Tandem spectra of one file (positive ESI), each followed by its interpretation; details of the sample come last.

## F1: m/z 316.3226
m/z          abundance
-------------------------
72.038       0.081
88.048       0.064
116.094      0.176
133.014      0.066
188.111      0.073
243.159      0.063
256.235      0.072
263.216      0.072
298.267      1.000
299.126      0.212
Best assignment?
Ion formula probably C19H42NO2+. Some main peaks are unassigned, so the spectrum may be mixed. Observed at 8.9 min.

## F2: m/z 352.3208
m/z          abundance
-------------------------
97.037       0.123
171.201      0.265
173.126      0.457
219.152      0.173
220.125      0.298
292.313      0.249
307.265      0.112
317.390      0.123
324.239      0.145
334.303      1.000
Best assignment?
Ion formula probably C20H43NNaO2+. Another ion of the same compound would help confirm this. Some main peaks are unassigned, so the spectrum may be mixed. Observed at 9.0 min.

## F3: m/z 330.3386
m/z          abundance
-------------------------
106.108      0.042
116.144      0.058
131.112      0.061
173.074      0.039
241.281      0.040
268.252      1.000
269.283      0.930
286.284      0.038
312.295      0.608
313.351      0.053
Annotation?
Composition C20H44NO2+; not identified further. This scan alone may not settle the call. Some main peaks are unassigned, so the spectrum may be mixed. Observed at 9.1 min.

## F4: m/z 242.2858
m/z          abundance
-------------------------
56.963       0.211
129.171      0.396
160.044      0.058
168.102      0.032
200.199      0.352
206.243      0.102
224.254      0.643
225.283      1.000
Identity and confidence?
Ion formula probably C16H36N+. Some main peaks are unassigned, so the spectrum may be mixed. Observed at 9.1 min.

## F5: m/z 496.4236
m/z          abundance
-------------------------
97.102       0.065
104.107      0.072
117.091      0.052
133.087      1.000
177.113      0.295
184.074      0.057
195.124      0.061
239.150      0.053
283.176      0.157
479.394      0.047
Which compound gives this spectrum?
[M+NH4]+ of C26H54O7; a weak lead is 3,6,9,12,15,18-Hexaoxadotriacontan-1-ol, CCCCCCCCCCCCCCOCCOCCOCCOCCOCCOCCO or something close to it. Likely class: Organooxygen compounds. Observed at 9.1 min.
Fragment ions: 283.176 C12H27O7+; 239.150 C10H23O6+; 195.124 C8H19O5+; 117.091 C6H13O2+; 97.102 C7H13+
Candidates for C26H54O7 [M+NH4]+, with the chance of each: 3,6,9,12,15,18-Hexaoxadotriacontan-1-ol, CCCCCCCCCCCCCCOCCOCCOCCOCCOCCOCCO (0.41); CCCCCCCCCCCCC(C)OCCOCCOCCOCCOCCOCCO (in silico) (0.07); none of these (0.52)

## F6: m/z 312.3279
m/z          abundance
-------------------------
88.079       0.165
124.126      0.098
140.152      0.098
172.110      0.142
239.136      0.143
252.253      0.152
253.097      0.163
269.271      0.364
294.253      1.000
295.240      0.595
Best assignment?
Ion formula probably C20H42NO+. This scan alone may not settle the call. Some main peaks are unassigned, so the spectrum may be mixed. Observed at 9.1 min.

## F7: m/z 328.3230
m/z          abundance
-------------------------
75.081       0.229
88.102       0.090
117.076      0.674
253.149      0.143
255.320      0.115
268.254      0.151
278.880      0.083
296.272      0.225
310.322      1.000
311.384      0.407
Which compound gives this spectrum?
Ion formula probably C20H42NO2+. Some main peaks are unassigned, so the spectrum may be mixed. Observed at 9.2 min.

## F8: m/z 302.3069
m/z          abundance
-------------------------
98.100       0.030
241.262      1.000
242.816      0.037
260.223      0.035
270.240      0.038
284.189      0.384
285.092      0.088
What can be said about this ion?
Composition C18H40NO2+; not identified further. Some main peaks are unassigned, so the spectrum may be mixed. Observed at 9.2 min.

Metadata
Organism or sample type: Homo sapiens
MS platform: LTQ Orbitrap Velos
Sample metadata: time: 48 h; strain: HEK293T; material: cells; treatment: viral protein NSP7 plasmid
Data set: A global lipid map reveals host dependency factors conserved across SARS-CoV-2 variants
